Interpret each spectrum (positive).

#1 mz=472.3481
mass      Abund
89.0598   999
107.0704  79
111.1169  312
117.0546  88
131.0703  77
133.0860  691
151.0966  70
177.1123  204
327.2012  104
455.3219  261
Tentatively CCCCCCOCCOCCOCCOCCOCCOCCOCCOCCO (C22H46O9, [M+NH4]+). Class: Organooxygen compounds. Confidence 0.52. Observed at 6.4 min.
Peaks:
  89.0598 C4H9O2+
  107.0704 C4H11O3+
  111.1169 C8H15+
  117.0546 C5H9O3+
  131.0703 C6H11O3+
  133.0860 C6H13O3+
  151.0966 C6H15O4+
  177.1123 C8H17O4+
  327.2012 C14H31O8+
  455.3219 C22H47O9+
Chance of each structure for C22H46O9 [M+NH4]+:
  CCCCCCOCCOCCOCCOCCOCCOCCOCCOCCO, p=0.52
  CCC(C)CCOCCOCCOCCOCCOCCOCCOCCOCCO, p=0.08
  other, p=0.40

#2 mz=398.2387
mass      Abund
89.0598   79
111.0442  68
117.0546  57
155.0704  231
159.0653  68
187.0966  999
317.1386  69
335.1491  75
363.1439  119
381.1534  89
C17H36NO9+; most likely C17H32O9 as [M+NH4]+. No structure assigned. Confidence 0.90. Observed at 5.7 min.
Peaks:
  89.0598 C4H9O2+
  111.0442 C6H7O2+
  117.0546 C5H9O3+
  155.0704 C8H11O3+
  159.0653 C7H11O4+
  187.0966 C9H15O4+

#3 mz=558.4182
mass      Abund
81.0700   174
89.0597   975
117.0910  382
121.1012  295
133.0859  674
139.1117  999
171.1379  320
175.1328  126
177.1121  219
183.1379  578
Low-mass fragments fit 171.1379 C10H19O2+, 139.1117 C9H15O+, 133.0859 C6H13O3+, 121.1012 C9H13+, 117.0910 C6H13O2+, 89.0597 C4H9O2+, 81.0700 C6H9+. Often a marker: 133.0859 (polyethylene glycol unit), 89.0597 (polyethylene glycol unit); isomers are possible. Observed at 8.4 min.

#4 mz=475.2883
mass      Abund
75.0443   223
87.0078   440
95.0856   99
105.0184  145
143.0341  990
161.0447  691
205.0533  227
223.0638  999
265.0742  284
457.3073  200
Low-mass fragments fit 161.0447 C6H9O5+, 143.0341 C6H7O4+, 105.0184 C3H5O4+, 95.0856 C7H11+, 87.0078 C3H3O3+, 75.0443 C3H7O2+. Observed at 7.5 min.

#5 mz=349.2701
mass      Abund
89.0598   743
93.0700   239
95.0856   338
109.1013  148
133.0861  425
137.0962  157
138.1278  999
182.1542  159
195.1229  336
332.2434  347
Best ion formula, uncertain: C17H37N2O5+. Confidence 0.56. Observed at 7.3 min.
Peaks:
  93.0700 C7H9+
  95.0856 C7H11+
  109.1013 C8H13+
  137.0962 C9H13O+
  138.1278 C9H16N+
  182.1542 C11H20NO+
  195.1229 C8H19O5+
  332.2434 C17H34NO5+

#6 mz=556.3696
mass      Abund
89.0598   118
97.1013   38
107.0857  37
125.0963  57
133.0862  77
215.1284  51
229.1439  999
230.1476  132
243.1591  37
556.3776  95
C26H54NO11+; most likely C26H50O11 as [M+NH4]+. No structure assigned. A better scan would help confirm this. Confidence 0.91. Observed at 7.9 min.
Peaks:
  89.0598 C4H9O2+
  125.0963 C8H13O+
  133.0862 C6H13O3+
  215.1284 C11H19O4+
  229.1439 C12H21O4+

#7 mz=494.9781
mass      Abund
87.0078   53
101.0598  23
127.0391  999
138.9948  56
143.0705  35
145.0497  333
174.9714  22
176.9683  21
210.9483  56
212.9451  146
Low-mass fragments fit 145.0497 C6H9O4+, 127.0391 C6H7O3+, 87.0078 C3H3O3+. Observed at 7.6 min.

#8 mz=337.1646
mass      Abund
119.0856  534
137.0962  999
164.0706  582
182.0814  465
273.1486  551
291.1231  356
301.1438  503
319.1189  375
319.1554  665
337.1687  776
Precursor loses 2 H2O to 301.1438, C2H6O to 291.1231, CH2O2 + H2O to 273.1486. Low-mass fragments fit 137.0962 C9H13O+, 119.0856 C9H11+. Observed at 5.3 min.

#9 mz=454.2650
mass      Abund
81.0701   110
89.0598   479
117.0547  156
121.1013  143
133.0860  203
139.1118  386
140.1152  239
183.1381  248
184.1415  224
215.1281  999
C20H40NO10+; most likely C20H36O10 as [M+NH4]+. No structure assigned. Confidence 0.90. Observed at 8.3 min.
Peaks:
  81.0701 C6H9+
  89.0598 C4H9O2+
  117.0547 C5H9O3+
  121.1013 C9H13+
  133.0860 C6H13O3+
  139.1118 C9H15O+
  183.1381 C11H19O2+
  215.1281 C11H19O4+

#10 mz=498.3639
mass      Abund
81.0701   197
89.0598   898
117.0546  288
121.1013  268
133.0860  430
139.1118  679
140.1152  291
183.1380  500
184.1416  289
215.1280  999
C24H52NO9+; most likely C24H48O9 as [M+NH4]+. No structure assigned. Confidence 0.80. Observed at 8.3 min.
Peaks:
  81.0701 C6H9+
  89.0598 C4H9O2+
  117.0546 C5H9O3+
  121.1013 C9H13+
  133.0860 C6H13O3+
  139.1118 C9H15O+
  183.1380 C11H19O2+
  215.1280 C11H19O4+

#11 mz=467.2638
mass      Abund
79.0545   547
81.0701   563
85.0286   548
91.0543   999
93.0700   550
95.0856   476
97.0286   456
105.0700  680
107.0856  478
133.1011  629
Probably MGMG 16:4, C25H40O9, as [M+H-H2O]+. Confidence 0.78. Observed at 9.2 min.
Peaks:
  79.0545 C6H7+
  81.0701 C6H9+
  85.0286 C4H5O2+
  91.0543 C7H7+
  93.0700 C7H9+
  95.0856 C7H11+
  97.0286 C5H5O2+
  105.0700 C8H9+
  107.0856 C8H11+
  133.1011 C10H13+

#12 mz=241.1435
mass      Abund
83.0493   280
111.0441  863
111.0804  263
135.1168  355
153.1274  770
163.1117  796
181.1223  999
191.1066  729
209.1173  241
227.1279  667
C13H21O4+; most likely C13H20O4 as [M+H]+. No structure assigned. Confidence 0.72. Observed at 9.1 min.
Peaks:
  83.0493 C5H7O+
  111.0441 C6H7O2+
  111.0804 C7H11O+
  135.1168 C10H15+
  153.1274 C10H17O+
  163.1117 C11H15O+
  181.1223 C11H17O2+
  191.1066 C12H15O2+
  209.1173 C12H17O3+
  227.1279 C12H19O4+
Chance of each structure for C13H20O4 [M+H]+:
  methyl 7-(3-hydroxy-5-oxocyclopenten-1-yl)heptanoate, COC(=O)CCCCCCC1=CC(O)CC1=O, p=0.09
  methyl 7-(2,5-dioxocyclopentyl)heptanoate, COC(=O)CCCCCCC1C(=O)CCC1=O, p=0.09
  methyl 7-(2-methyl-5-oxo-2H-furan-4-yl)heptanoate, COC(=O)CCCCCCC1=CC(C)OC1=O, p=0.04
  methyl 7-(4-hydroxy-5-oxocyclopenten-1-yl)heptanoate, COC(=O)CCCCCCC1=CCC(O)C1=O, p=0.04
  other, p=0.74

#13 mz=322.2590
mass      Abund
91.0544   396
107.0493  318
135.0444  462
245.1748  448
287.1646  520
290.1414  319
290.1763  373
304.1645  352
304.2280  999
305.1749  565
Best ion formula, uncertain: C16H36NO5+. Another ion of the same compound would help confirm this. Observed at 7.9 min.

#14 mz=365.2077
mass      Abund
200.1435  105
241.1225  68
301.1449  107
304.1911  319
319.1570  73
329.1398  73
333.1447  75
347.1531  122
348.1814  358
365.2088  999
Precursor loses NH3 to 348.1814. Observed at 4.9 min.

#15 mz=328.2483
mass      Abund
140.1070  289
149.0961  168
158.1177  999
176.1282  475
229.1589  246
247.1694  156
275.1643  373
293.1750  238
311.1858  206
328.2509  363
[M+H]+ of C18H33NO4; probably CC(C)CC1NC(=O)CCCCCCCC(C)OC(=O)CC1O or a near isomer. Confidence 0.74. Observed at 9.0 min.
Peaks:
  140.1070 C8H14NO+
  149.0961 C10H13O+
  158.1177 C8H16NO2+
  176.1282 C8H18NO3+
  229.1589 C16H21O+
  247.1694 C16H23O2+
  328.2509 precursor

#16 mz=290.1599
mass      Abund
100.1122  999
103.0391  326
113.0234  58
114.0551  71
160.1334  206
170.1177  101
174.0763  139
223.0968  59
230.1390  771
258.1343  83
C13H24NO6+; most likely C13H23NO6 as [M+H]+. No structure assigned. Class: Carboxylic acids and derivatives. Confidence 0.87. Observed at 5.9 min.
Peaks:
  100.1122 C6H14N+
  103.0391 C4H7O3+
  113.0234 C5H5O3+
  114.0551 C5H8NO2+
  160.1334 C8H18NO2+
  170.1177 C9H16NO2+
  174.0763 C7H12NO4+
  223.0968 C12H15O4+
  230.1390 C11H20NO4+
  258.1343 C12H20NO5+

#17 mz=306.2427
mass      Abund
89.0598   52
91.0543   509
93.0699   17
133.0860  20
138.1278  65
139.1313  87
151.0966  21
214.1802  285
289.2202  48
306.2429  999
C19H32NO2+; most likely C19H32NO2 as [M]+. No structure assigned. Confidence 0.82. Observed at 7.1 min.
Peaks:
  91.0543 C7H7+
  138.1278 C9H16N+
  214.1802 C12H24NO2+
  306.2429 precursor
Chance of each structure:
  C[N+](C)(CCCCCCCCCC(=O)O)Cc1ccccc1 as [M]+ (in silico), p=0.16
  O=C(O)CCCCCCCCCCCNCc1ccccc1 as [M+H]+ (in silico), p=0.03
  other, p=0.81

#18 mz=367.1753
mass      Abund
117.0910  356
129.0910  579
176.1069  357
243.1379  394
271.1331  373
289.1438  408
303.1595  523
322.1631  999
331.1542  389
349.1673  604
Precursor loses 2 H2O to 331.1542, CH2O2 + H2O to 303.1595. Low-mass fragments fit 129.0910 C7H13O2+, 117.0910 C6H13O2+. Observed at 6.4 min.

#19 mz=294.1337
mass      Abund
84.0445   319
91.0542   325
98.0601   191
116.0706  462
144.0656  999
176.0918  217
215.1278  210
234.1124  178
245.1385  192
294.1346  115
Tentatively dimethyl 2-[(2-phenylacetyl)amino]pentanedioate, COC(=O)CCC(NC(=O)Cc1ccccc1)C(=O)OC (C15H19NO5, [M+H]+). Class: Carboxylic acids and derivatives. Confidence 0.54. Observed at 6.5 min.
Peaks:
  84.0445 C4H6NO+
  91.0542 C7H7+
  98.0601 C5H8NO+
  116.0706 C5H10NO2+
  144.0656 C6H10NO3+
  176.0918 C7H14NO4+
  234.1124 C13H16NO3+
  294.1346 precursor
Chance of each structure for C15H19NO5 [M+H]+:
  dimethyl 2-[(2-phenylacetyl)amino]pentanedioate, COC(=O)CCC(NC(=O)Cc1ccccc1)C(=O)OC, p=0.54
  2-(3-phenylpropanoylamino)hexanedioic acid, O=C(O)CCCC(NC(=O)CCc1ccccc1)C(=O)O, p=0.09
  other, p=0.37

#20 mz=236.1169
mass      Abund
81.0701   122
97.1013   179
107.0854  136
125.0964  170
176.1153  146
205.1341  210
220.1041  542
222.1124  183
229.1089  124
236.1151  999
Low-mass fragments fit 125.0964 C8H13O+, 107.0854 C8H11+, 97.1013 C7H13+, 81.0701 C6H9+. Observed at 9.3 min.

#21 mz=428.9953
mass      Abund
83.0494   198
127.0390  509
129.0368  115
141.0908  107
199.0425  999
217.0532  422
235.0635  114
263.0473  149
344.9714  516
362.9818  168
Low-mass fragments fit 141.0908 C8H13O2+, 127.0390 C6H7O3+, 83.0494 C5H7O+. Observed at 5.7 min.

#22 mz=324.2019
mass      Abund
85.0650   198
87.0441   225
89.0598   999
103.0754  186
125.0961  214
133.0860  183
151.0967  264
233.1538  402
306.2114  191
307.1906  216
Best ion formula, uncertain: C14H30NO7+. Another ion of the same compound would help confirm this. Confidence 0.63. Observed at 9.0 min.
Peaks:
  85.0650 C5H9O+
  87.0441 C4H7O2+
  89.0598 C4H9O2+
  103.0754 C5H11O2+
  125.0961 C8H13O+
  133.0860 C6H13O3+
  151.0967 C6H15O4+

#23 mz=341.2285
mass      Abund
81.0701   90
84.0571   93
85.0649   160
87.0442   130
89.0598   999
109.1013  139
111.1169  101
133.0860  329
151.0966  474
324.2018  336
Tentative formulas, best first: C14H33N2O7+ 0.47. Precursor loses NH3 to 324.2018. Low-mass fragments fit 151.0966 C6H15O4+, 133.0860 C6H13O3+, 111.1169 C8H15+, 109.1013 C8H13+, 89.0598 C4H9O2+, 87.0442 C4H7O2+, 85.0649 C5H9O+, 81.0701 C6H9+. Often a marker: 133.0860 (polyethylene glycol unit), 89.0598 (polyethylene glycol unit); isomers are possible. Observed at 9.0 min.

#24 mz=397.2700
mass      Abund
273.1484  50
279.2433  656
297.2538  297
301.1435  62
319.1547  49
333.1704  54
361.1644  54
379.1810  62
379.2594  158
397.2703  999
C21H37N2O5+; most likely C21H36N2O5 as [M+H]+. No structure assigned. Confidence 0.81. Observed at 6.2 min.
Peaks:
  279.2433 C17H31N2O+
  297.2538 C17H33N2O2+
  379.2594 C21H35N2O4+
  397.2703 precursor

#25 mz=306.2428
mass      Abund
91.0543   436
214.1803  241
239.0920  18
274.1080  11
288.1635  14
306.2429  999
C19H32NO2+; most likely C19H32NO2 as [M]+. No structure assigned. Confidence 0.86. Observed at 6.4 min.
Peaks:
  91.0543 C7H7+
  214.1803 C12H24NO2+
  306.2429 precursor
Chance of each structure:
  C[N+](C)(CCCCCCCCCC(=O)O)Cc1ccccc1 as [M]+ (in silico), p=0.16
  O=C(O)CCCCCCCCCCCNCc1ccccc1 as [M+H]+ (in silico), p=0.03
  other, p=0.81

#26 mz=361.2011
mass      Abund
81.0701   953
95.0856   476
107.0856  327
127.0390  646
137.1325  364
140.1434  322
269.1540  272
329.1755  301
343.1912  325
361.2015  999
Precursor loses H2O to 343.1912, CH4O to 329.1755. Low-mass fragments fit 140.1434 C9H18N+, 137.1325 C10H17+, 127.0390 C6H7O3+, 107.0856 C8H11+, 95.0856 C7H11+, 81.0701 C6H9+. Observed at 8.5 min.

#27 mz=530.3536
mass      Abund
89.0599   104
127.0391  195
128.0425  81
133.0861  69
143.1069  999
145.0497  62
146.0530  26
Tentatively CCCCCC(=O)OCCOCCOCCOCCOCCOCCOCCOCCOCCO (C24H48O11, [M+NH4]+). Confidence 0.65. Observed at 7.7 min.
Peaks:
  89.0599 C4H9O2+
  127.0391 C6H7O3+
  133.0861 C6H13O3+
  143.1069 C8H15O2+
  145.0497 C6H9O4+
Chance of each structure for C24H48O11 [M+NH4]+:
  CCCCCC(=O)OCCOCCOCCOCCOCCOCCOCCOCCOCCO, p=0.65
  other, p=0.35

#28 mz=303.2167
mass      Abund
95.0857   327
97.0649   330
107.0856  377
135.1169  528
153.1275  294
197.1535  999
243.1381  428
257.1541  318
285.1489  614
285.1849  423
C16H31O5+; most likely C16H30O5 as [M+H]+. No structure assigned. Confidence 0.80. Observed at 8.9 min.
Peaks:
  95.0857 C7H11+
  97.0649 C6H9O+
  107.0856 C8H11+
  135.1169 C10H15+
  153.1275 C10H17O+
  197.1535 C12H21O2+

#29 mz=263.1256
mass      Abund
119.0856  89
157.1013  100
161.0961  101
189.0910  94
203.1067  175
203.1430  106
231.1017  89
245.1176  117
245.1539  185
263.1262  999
Low-mass fragments fit 119.0856 C9H11+. Observed at 8.6 min.

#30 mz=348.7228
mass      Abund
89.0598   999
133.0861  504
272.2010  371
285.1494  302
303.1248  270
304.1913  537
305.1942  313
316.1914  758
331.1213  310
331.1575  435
Low-mass fragments fit 133.0861 C6H13O3+, 89.0598 C4H9O2+. Often a marker: 133.0861 (polyethylene glycol unit), 89.0598 (polyethylene glycol unit); isomers are possible. Observed at 4.9 min.

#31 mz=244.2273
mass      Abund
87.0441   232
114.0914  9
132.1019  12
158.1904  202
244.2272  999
Likely 3-carboxypropyl-dimethyl-octylazanium, CCCCCCCC[N+](C)(C)CCCC(=O)O (C14H30NO2, [M]+). Confidence 0.78. Observed at 6.2 min.
Peaks:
  87.0441 C4H7O2+ (piece *CCCC(=O)O)
  114.0914 C6H12NO+
  132.1019 C6H14NO2+
  158.1904 C10H24N+
  244.2272 precursor
Chance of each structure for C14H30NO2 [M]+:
  3-carboxypropyl-dimethyl-octylazanium, CCCCCCCC[N+](C)(C)CCCC(=O)O, p=0.78
  other, p=0.22

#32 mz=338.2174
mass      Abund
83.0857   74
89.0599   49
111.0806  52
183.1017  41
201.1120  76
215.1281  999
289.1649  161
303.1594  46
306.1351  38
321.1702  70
Composition C15H32NO7+; not identified further. A better scan would help confirm this. Some main peaks are unassigned, so the spectrum may be mixed. Observed at 6.8 min.

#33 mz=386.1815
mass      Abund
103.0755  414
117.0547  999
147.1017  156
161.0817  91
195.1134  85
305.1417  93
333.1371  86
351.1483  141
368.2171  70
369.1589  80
C18H28NO8+; most likely C18H24O8 as [M+NH4]+. No structure assigned. A better scan would help confirm this. Confidence 0.92. Observed at 4.9 min.
Peaks:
  103.0755 C5H11O2+
  117.0547 C5H9O3+
  147.1017 C7H15O3+
  161.0817 C7H13O4+

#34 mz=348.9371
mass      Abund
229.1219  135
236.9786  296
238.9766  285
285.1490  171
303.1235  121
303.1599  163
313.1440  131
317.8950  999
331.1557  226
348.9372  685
Precursor loses CH5N to 317.8950. Observed at 5.2 min.

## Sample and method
Source given for the study: environmental samples
Mass spectrometer: Q Exactive
Material: coastal water dissolved organic matter (PPL extract)
Project: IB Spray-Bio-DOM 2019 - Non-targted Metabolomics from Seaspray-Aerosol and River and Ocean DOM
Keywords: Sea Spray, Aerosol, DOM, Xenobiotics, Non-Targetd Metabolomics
